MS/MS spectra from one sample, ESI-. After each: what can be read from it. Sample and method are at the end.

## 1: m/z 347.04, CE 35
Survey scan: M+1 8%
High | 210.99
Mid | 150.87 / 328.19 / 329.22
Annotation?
[M-H]- of C10H13N4O8P; best candidate, uncertain: Inosine-5'-monophosphate, O=c1nc[nH]c2c1ncn2C1OC(COP(=O)(O)O)C(O)C1O. The call may need more than this one scan. Confidence 0.51. RT = 22.8 min.
Possible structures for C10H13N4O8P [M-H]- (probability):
  Inosine-5'-monophosphate, O=c1nc[nH]c2c1ncn2C1OC(COP(=O)(O)O)C(O)C1O 51%
  other 49%

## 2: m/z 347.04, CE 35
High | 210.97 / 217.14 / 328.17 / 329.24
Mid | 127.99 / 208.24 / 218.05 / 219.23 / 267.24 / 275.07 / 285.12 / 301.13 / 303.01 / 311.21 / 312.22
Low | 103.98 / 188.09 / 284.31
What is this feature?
Ion formula probably C10H12N4O8P-. The call may need more than this one scan. RT = 25.3 min

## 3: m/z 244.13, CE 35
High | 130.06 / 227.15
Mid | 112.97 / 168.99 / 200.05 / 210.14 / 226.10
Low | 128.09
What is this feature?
Ion formula probably C10H18N3O4-. The call may need more than this one scan. RT = 25.4 min

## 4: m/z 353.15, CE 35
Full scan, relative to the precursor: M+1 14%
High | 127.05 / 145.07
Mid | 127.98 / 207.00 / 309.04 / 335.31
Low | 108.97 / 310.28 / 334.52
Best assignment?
Ion formula probably C15H21N4O6-. The call may need more than this one scan. Confidence 0.67. RT = 23.2 min.
Possible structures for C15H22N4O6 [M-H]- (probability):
  CC(NC(=O)CNC(=O)C1CCCN1C(=O)C1CCC(=O)N1)C(=O)O (in silico) 13%
  other 87%

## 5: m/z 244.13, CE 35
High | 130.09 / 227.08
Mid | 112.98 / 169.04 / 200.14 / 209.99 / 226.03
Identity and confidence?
Ion formula probably C10H18N3O4-. The call may need more than this one scan. RT = 25.4 min

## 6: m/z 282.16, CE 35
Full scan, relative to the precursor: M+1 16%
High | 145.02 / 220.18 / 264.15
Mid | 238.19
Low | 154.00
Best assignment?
Ion formula probably C12H20N5O3-. The call may need more than this one scan. Confidence 0.72. RT = 9.6 min.
Possible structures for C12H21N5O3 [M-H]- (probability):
  Histidinyl-Lysine, NCCCCC(NC(=O)C(N)Cc1c[nH]cn1)C(=O)O 13%
  lysylhistidine, NCCCCC(N)C(=O)NC(Cc1cnc[nH]1)C(=O)O 8%
  NC(CCCCNC(=O)C(N)Cc1cnc[nH]1)C(=O)O (in silico) 4%
  other 75%

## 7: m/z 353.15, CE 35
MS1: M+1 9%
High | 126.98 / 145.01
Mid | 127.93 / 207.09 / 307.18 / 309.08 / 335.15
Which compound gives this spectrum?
Ion formula probably C15H21N4O6-. The call may need more than this one scan. Confidence 0.73. RT = 23.3 min.
Possible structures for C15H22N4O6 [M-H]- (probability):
  CC(NC(=O)CNC(=O)C1CCCN1C(=O)C1CCC(=O)N1)C(=O)O (in silico) 13%
  other 87%

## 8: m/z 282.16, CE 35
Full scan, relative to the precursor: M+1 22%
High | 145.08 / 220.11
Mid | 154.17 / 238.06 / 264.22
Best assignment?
Ion formula probably C12H20N5O3-. The call may need more than this one scan. RT = 9.7 min

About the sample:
Listed for the study as a whole: food metagenome, blank sample
MS platform: LTQ-FT (Thermo Fisher Scientific)
Sample metadata: food: Pork hum; organism: food metagenome
Dataset: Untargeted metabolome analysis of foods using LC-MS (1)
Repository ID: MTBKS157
